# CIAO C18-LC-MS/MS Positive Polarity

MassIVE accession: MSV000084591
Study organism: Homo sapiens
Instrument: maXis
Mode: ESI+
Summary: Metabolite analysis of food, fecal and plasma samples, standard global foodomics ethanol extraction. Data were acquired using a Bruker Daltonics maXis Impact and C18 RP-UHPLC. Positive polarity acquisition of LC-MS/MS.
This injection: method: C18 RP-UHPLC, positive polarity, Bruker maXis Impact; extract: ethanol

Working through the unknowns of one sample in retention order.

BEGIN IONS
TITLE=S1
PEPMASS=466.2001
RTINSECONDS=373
95.085 63 C7H11+
101.057 95
121.100 100
123.041 139
137.096 70 C9H13O+
163.073 68
221.116 65
223.091 66 C16H12F+
237.112 133
264.081 105 C17H11FNO+
276.079 216 C15H13FO4+•
302.097 94 C20H13FNO+
306.127 312 C20H17FNO+
307.127 133
318.127 90
320.141 70
346.122 72
362.154 243
363.158 77
406.176 94 C25H26O5+•
407.193 90
466.201 999 C27H29FNO5+ precursor
END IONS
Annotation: Ion formula probably C27H29FNO5+.
Structure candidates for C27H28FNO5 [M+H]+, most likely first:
  CC(C)c1c(C(=O)O)c(-c2ccccc2)c(-c2ccc(F)cc2)n1CCC1CC(O)CC(=O)O1 (0.22)
  CC(C)n1c(CCC2CC(O)CC(=O)O2)c(-c2ccc(F)cc2)c(-c2ccccc2)c1C(=O)O (0.08)
  O=C(O)CC(O)CC(O)C=Cc1c(C2CC2)nc2ccccc2c1-c1ccc(OCCF)cc1 (0.03)
  other (0.67)

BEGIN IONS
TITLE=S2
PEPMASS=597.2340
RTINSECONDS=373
89.059 77
123.043 148
123.080 98
133.086 131
137.058 75 C6H10NaO2+
177.114 113
179.067 79
181.083 95 C8H14NaO3+
197.077 87
209.077 88
237.110 147 C11H18NaO4+
267.123 90
295.112 83
295.148 110
307.154 75
329.158 72
466.199 81
488.180 299
489.185 85
535.237 75 C32H33FN2NaO3+
579.221 122 C33H33FN2NaO5+
597.236 999 C33H35FN2NaO6+ precursor
END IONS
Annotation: [M+Na]+ of C33H35FN2O6, probably ortho-Hydroxyatorvastatin, CC(C)c1c(C(=O)Nc2ccccc2O)c(-c2ccccc2)c(-c2ccc(F)cc2)n1CCC(O)CC(O)CC(=O)O.
Structure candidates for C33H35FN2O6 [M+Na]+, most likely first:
  ortho-Hydroxyatorvastatin, CC(C)c1c(C(=O)Nc2ccccc2O)c(-c2ccccc2)c(-c2ccc(F)cc2)n1CCC(O)CC(O)CC(=O)O (0.79)
  other (0.21)

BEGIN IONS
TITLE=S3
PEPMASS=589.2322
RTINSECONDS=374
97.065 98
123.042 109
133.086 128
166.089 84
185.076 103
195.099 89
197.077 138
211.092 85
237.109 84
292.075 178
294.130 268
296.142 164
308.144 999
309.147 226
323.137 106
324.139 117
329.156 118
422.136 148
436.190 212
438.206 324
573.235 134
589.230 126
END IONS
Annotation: Unknown.

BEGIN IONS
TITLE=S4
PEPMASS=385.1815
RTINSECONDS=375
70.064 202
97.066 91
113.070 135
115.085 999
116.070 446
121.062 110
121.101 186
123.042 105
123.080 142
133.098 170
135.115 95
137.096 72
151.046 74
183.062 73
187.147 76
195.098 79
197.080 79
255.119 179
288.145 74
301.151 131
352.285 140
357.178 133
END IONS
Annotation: Small ions: 137.096 C9H13O+, 121.101 C9H13+, 116.070 C5H10NO2+, 115.085 C5H11N2O+, 113.070 C5H9N2O+, 70.064 C4H8N+.

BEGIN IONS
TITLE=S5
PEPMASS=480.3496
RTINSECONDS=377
81.070 113 C6H9+
97.065 141 C6H9O+
123.041 134
145.100 104 C11H13+
149.097 128
165.089 152
181.084 169 C10H13O3+
186.076 111 C8H12NO4+
204.086 279 C8H14NO5+
206.101 999 C8H16NO5+
207.101 153 C12H15O3+
282.278 104 C18H36NO+
299.139 219
324.286 198
342.299 387 C20H40NO3+
408.193 117
444.330 259 C24H46NO6+
445.333 116
462.342 515 C24H48NO7+
463.347 138
467.202 362
480.351 296 C24H50NO8+ precursor
END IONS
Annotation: Ion formula probably C24H50NO8+. This scan alone may not settle the call.

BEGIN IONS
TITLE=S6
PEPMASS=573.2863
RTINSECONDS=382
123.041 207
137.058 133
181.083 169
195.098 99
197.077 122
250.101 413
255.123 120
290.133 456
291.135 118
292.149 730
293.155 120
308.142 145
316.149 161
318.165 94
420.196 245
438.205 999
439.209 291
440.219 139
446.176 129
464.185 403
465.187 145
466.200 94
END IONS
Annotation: Unknown.

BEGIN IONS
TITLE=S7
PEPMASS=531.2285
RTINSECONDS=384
97.064 69 C6H9O+
99.044 79 C5H7O2+
123.040 138
137.058 80
179.106 70
181.081 65 C5H13N2O5+
193.084 71
197.076 68 C14H10F+
237.110 64 C13H17O4+
250.100 239 C14H15FO3+•
255.119 73
269.134 68 C18H18FO+
271.113 66 C17H16FO2+
276.118 195 C19H15FN+
292.147 109
336.141 111
354.147 285
355.154 112 C21H23O5+
396.194 999
397.198 285
422.177 426 C25H25FNO4+
423.179 136
END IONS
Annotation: Ion formula probably C31H32FN2O5+.

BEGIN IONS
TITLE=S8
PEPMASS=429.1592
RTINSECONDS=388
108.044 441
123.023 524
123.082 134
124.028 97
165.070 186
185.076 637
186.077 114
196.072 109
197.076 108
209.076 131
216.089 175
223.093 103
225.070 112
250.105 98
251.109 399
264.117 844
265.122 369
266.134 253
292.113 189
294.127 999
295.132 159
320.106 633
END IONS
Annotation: Unknown.
